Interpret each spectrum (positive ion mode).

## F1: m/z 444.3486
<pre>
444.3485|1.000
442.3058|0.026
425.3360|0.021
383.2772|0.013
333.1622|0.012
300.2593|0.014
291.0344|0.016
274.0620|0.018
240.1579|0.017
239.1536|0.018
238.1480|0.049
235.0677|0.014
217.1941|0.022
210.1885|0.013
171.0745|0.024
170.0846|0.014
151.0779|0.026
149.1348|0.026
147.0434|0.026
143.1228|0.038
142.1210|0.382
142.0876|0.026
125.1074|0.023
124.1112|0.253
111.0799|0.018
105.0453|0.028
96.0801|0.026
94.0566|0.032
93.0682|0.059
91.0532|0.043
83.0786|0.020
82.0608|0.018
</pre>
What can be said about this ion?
Ion formula C28H46NO3+; adduct and structure open. This scan alone may not settle the call. tR 4.4 min.

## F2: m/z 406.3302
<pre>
406.3321|1.000 (C25H44NO3+ (precursor))
366.0128|0.017
361.9054|0.015
348.2592|0.102
347.2589|0.405 (C22H35O3+ (loss of C3H9N))
340.2273|0.019
339.2659|0.016
337.1197|0.014
329.2407|0.016
261.9802|0.018
251.9899|0.020
247.0323|0.014
209.1171|0.031 (C12H17O3+ (loss of C13H27N))
196.1161|0.024
195.1422|0.014
189.1611|0.014
188.1350|0.014
187.1461|0.015
177.0621|0.017
166.0916|0.015
165.0688|0.014
159.0223|0.014
151.0732|0.031
149.1296|0.014
149.0659|0.017
147.0771|0.022
141.0535|0.043 (C7H9O3+)
135.1178|0.014
129.0703|0.016
123.1160|0.017 (C9H15+)
121.0983|0.027
115.0641|0.013
113.0596|0.420 (C6H9O2+)
104.1059|0.018 (C5H14NO+)
95.0919|0.021
95.0766|0.016
</pre>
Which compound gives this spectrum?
Tentative composition C25H44NO3+. tR 4.3 min.

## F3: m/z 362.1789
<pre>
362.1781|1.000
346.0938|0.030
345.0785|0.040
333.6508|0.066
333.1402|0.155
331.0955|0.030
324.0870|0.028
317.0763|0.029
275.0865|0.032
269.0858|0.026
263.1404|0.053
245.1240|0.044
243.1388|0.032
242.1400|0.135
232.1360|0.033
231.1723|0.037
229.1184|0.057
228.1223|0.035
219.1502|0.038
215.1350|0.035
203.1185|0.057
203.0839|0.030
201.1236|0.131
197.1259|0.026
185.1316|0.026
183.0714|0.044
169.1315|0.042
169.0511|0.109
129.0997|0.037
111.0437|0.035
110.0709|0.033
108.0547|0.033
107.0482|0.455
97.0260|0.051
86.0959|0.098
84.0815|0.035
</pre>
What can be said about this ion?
Low-mass fragments fit 108.0547 C5H6N3+, 86.0959 C5H12N+, 84.0815 C5H10N+. Possible markers: 86.0959 (leucine or isoleucine immonium). Formula: undetermined. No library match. tR 2.5 min.

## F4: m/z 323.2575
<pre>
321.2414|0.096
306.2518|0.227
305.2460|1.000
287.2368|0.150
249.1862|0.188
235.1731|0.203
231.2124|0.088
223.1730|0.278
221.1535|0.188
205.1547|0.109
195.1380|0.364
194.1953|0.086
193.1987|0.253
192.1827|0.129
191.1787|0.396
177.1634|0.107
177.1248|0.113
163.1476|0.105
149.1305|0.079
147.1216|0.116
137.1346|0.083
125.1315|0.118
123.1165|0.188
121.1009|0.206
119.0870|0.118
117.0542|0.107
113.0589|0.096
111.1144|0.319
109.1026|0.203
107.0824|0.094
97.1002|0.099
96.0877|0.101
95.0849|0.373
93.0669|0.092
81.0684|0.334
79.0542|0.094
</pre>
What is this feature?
Neutral losses: H2O to 305.2460, 2 H2O to 287.2368. Ranked ion formulas (unconfirmed): C20H35O3+ (score 0.86, explains 49%). If right, neutral C20H34O3, [M+H]+. If C20H35O3+: fragment formulas: 305.2460 C20H33O2+, 287.2368 C20H31O+, 221.1535 C14H21O2+, 195.1380 C12H19O2+, 191.1787 C14H23+, 177.1634 C13H21+, 163.1476 C12H19+, 125.1315 C9H17+, 123.1165 C9H15+, 121.1009 C9H13+, 117.0542 C5H9O3+, 113.0589 C6H9O2+, 97.1002 C7H13+, 95.0849 C7H11+, 79.0542 C6H7+. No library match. tR 5.4 min.

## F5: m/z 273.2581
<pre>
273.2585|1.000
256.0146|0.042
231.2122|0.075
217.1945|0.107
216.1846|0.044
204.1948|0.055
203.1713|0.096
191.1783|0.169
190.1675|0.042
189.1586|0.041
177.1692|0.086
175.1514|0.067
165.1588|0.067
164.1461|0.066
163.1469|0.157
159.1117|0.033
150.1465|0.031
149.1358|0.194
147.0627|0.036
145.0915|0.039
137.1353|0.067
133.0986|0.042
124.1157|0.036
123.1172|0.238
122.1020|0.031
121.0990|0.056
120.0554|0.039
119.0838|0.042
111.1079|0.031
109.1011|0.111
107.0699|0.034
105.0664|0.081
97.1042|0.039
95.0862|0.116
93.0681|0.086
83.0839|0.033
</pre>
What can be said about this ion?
Ion formula C20H33+; adduct and structure open. tR 5.3 min.

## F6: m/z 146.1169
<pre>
146.1180|0.270 (C7H16NO2+ (precursor))
139.0456|0.086
118.0302|0.092
117.0568|0.108
107.0496|0.060
106.0168|0.092
101.1141|0.267
101.0614|0.054
100.1113|1.000 (C6H14N+ (loss of CH2O2))
100.0853|0.089
98.0173|0.038
97.0071|0.067
88.1237|0.048
</pre>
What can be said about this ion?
Tentative composition C7H16NO2+. Likely class: Carboxylic acids and derivatives. tR 0.8 min.

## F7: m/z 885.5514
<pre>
885.5550|1.000 (C55H73N4O6+ (precursor))
857.5474|0.043
609.2629|0.062
608.2594|0.169
607.2538|0.496 (C35H35N4O6+)
606.2490|0.100 (C35H34N4O6+•)
579.2622|0.070 (C36H37NO6+•)
549.2401|0.032
548.2397|0.260
547.2361|0.551 (C35H33NO5+•)
521.2435|0.051
519.2379|0.065 (C32H31N4O3+)
519.1976|0.051 (C31H27N4O4+)
505.2287|0.031 (C29H33N2O6+)
487.2053|0.050
475.2086|0.111
474.2036|0.147
473.1961|0.091
460.1950|0.068 (C27H28N2O5+•)
448.2227|0.034
447.2155|0.064
445.1996|0.063
444.1985|0.065 (C22H28N4O6+•)
433.2223|0.042 (C25H29N4O3+)
432.1868|0.076 (C34H24+•)
431.1835|0.049
430.1722|0.038 (C25H24N3O4+)
419.1916|0.037 (C20H27N4O6+)
417.1690|0.067
416.1661|0.037
415.1588|0.039 (C20H23N4O6+)
405.2011|0.032 (C21H29N2O6+)
403.1934|0.048
399.1433|0.031 (C23H19N4O3+)
391.1843|0.032 (C20H27N2O6+)
387.1543|0.052 (C20H23N2O6+)
</pre>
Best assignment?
C55H73N4O6+; most likely C55H72N4O6 as [M+H]+. No structure assigned. Likely class: Tetrapyrroles and derivatives. tR 8.5 min.
Ranked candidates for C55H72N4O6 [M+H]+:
- Pheophytin-b, C=Cc1c(C)c2cc3nc(c4c5[nH]c(cc6nc(cc1[nH]2)C(C=O)=C6CC)c(C)c5C(=O)C4C(=O)OC)C(CCC(=O)OCC=C(C)CCCC(C)CCCC(C)CCCC(C)C)C3C (0.21)
- C=CC1=C(C)c2cc3[nH]c(c4c5nc(cc6[nH]c(cc1n2)c(C=O)c6CC)C(C)=C5C(=O)C4C(=O)OC)C(CCC(=O)OCC=C(C)CCCC(C)CCCC(C)CCCC(C)C)C3C (0.10)
- CCC1=C(C)c2cc3[nH]c(cc4nc(c5c6[nH]c(cc1n2)c(C)c6C(O)=C5C(=O)OC)C(CCC(=O)OCC=C(C)CCCC(C)CCCC(C)CCCC(C)C)=C4C)c(C)c3C(C)=O (0.05)
- CCC1=C(C)c2cc3[nH]c(cc4nc(c5c6[nH]c(cc1n2)c(C)c6C(=O)C=5C(=O)OC)C(CCC(=O)OCC=C(C)CCCC(C)CCCC(C)CCCC(C)C)=C4C)c(C)c3=C(C)O (0.03)
- C=Cc1c(C=O)c2cc3nc(c4c5[nH]c(cc6nc(cc1[nH]2)C(C)=C6CC)c(C)c5C(O)=C4C(=O)OC)C(CCC(=O)OCC=C(C)CCCC(C)CCCC(C)CCCC(C)C)C3C (0.03)
- something else (0.58)

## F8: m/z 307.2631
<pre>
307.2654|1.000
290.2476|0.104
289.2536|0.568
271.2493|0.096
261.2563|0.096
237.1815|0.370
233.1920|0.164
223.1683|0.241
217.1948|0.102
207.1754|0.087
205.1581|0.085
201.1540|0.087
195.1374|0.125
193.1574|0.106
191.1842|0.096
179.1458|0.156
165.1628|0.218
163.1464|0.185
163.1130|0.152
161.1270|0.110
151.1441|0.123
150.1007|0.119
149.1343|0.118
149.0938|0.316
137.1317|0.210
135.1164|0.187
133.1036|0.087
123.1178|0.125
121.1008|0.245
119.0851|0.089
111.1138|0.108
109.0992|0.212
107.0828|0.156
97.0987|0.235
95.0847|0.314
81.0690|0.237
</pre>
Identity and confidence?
Neutral losses: CH2O2 to 261.2563. Low-mass fragments fit 165.1628 C12H21+, 137.1317 C10H17+, 135.1164 C10H15+, 121.1008 C9H13+, 119.0851 C9H11+, 95.0847 C7H11+, 81.0690 C6H9+. Formula: undetermined. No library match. tR 5.2 min.

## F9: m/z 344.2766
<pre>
344.2781|0.579 (C19H38NO4+ (precursor))
342.2616|0.101
342.2120|0.112
341.2988|0.059
341.2079|0.072
341.1696|0.037
328.2810|0.035
327.2717|0.271
326.2679|1.000 (C19H36NO3+ (loss of H2O))
325.2250|0.042
324.2787|0.035
309.1709|0.051
305.1588|0.046
298.2524|0.045
280.2641|0.083 (C18H34NO+ (loss of CH2O2 + H2O))
271.2245|0.042 (C16H31O3+ (loss of C3H7NO))
256.1888|0.035
251.2344|0.172 (C17H31O+ (loss of C2H7NO3))
233.2561|0.061
233.2234|0.093
179.1796|0.054 (C13H23+ (loss of C6H15NO4))
171.1336|0.050
165.1614|0.048
163.0781|0.040
159.0332|0.034
144.0624|0.040
136.9340|0.042
132.0586|0.038
125.1358|0.035
121.1000|0.087 (C9H13+)
107.0877|0.046
97.0659|0.046
95.0833|0.040
95.0153|0.045
93.0773|0.034
76.0386|0.433 (C2H6NO2+)
</pre>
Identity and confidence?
Ion formula C19H38NO4+; adduct and structure open. This scan alone may not settle the call. tR 5.3 min.

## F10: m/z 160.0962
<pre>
141.9638|0.095
133.9848|0.076
128.9572|0.076
105.0718|0.111
103.0395|0.088 (C4H7O3+ (loss of C3H7N))
101.0594|0.103 (C5H9O2+ (loss of C2H5NO))
100.0750|1.000 (C5H10NO+ (loss of C2H4O2))
</pre>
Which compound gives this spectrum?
Tentatively C2:0 N-Acyl 5-aminovaleric acid, CC(=O)NCCCCC(=O)O (C7H13NO3, [M+H]+). tR 0.6 min.
Ranked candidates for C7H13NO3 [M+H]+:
- C2:0 N-Acyl 5-aminovaleric acid, CC(=O)NCCCCC(=O)O (0.53)
- something else (0.47)

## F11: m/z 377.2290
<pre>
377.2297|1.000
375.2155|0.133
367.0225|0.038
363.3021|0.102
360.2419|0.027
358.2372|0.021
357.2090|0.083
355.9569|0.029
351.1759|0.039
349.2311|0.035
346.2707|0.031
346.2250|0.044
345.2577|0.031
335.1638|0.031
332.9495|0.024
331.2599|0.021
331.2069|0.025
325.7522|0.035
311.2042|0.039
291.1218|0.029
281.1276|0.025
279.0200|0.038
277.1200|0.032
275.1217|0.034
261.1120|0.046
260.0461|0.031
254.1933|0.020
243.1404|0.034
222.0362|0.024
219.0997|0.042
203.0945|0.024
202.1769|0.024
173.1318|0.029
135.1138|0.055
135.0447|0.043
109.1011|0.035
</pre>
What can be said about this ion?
Low-mass fragments fit 173.1318 C13H17+, 109.1011 C8H13+. Formula: undetermined. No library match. tR 3.4 min.

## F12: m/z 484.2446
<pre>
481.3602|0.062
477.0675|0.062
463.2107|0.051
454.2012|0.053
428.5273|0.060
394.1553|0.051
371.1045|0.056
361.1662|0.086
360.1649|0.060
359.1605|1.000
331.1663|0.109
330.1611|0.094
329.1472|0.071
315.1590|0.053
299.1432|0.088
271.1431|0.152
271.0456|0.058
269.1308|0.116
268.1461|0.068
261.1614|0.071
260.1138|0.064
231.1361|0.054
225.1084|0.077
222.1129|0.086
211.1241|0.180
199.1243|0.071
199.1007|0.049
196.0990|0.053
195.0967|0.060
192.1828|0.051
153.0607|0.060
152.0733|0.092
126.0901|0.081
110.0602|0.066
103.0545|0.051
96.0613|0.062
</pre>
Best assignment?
Low-mass fragments fit 110.0602 C6H8NO+, 103.0545 C8H7+. Formula: undetermined. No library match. tR 3.0 min.

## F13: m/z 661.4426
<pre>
661.4416|1.000 (C40H62NaO6+ (precursor))
659.4467|0.041
658.6040|0.042
626.4745|0.039
620.3655|0.033
619.3727|0.053
544.4742|0.048
468.4399|0.035
439.2017|0.046
384.1499|0.037
383.1300|0.042
381.2886|0.039
380.3482|0.037
355.2204|0.048
343.2214|0.271 (C20H32NaO3+)
342.2166|0.124
342.1826|0.035
341.2068|0.620 (C20H30NaO3+)
339.2068|0.053
329.0770|0.039
299.2625|0.039
283.0135|0.041
274.0803|0.042
243.9811|0.046
243.0737|0.039
205.1222|0.046 (C13H17O2+)
194.0944|0.033
191.1023|0.042 (C10H16NaO2+)
185.0115|0.042
170.0951|0.041
164.9172|0.057
162.9628|0.033
147.1113|0.033
129.0056|0.046
105.0697|0.035 (C8H9+)
104.1077|0.048
</pre>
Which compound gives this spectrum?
Tentative composition C40H62NaO6+. tR 7.0 min.

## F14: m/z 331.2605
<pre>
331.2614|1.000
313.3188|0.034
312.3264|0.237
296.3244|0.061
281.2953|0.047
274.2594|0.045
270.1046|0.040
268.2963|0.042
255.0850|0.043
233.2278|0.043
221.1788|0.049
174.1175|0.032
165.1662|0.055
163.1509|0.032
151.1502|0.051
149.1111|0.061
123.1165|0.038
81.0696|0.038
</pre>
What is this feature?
Low-mass fragments fit 123.1165 C9H15+, 81.0696 C6H9+. Formula: undetermined. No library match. tR 5.4 min.

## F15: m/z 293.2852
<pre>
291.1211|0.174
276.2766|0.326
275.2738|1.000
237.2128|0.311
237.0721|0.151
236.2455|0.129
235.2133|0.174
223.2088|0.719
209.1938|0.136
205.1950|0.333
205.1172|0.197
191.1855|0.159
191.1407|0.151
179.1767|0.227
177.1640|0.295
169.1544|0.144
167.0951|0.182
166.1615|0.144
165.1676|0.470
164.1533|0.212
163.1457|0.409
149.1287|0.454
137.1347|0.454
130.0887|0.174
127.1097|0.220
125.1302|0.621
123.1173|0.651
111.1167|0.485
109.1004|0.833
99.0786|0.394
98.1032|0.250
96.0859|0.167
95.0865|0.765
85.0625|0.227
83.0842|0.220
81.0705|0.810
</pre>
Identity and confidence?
Neutral losses: H2O to 275.2738. Ranked ion formulas (unconfirmed): C20H37O+ (score 0.72, explains 39%). If C20H37O+: assigned ions: 275.2738 C20H35+, 205.1950 C15H25+, 177.1640 C13H21+, 123.1173 C9H15+, 111.1167 C8H15+, 109.1004 C8H13+, 83.0842 C6H11+, 81.0705 C6H9+. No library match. tR 7.1 min.

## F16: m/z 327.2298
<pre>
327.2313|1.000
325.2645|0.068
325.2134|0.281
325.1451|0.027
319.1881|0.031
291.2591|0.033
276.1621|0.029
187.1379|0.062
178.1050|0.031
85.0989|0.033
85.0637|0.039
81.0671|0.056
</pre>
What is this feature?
Ranked ion formulas (unconfirmed): C22H31O2+ (score 0.15, explains 29%). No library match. tR 6.5 min.

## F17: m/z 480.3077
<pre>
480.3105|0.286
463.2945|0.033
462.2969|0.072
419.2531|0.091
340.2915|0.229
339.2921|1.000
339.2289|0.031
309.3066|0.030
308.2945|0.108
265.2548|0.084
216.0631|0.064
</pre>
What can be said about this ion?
Ion formula C23H47NO7P+; adduct and structure open. This scan alone may not settle the call. tR 4.9 min.

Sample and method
Organism: Homo sapiens
MS platform: maXis
Sample: clinical group: liver cirrhosis; extract: methanol-water (1:1); method: reverse phase C18, ESI positive, maXis II; material: feces
Dataset: twin study
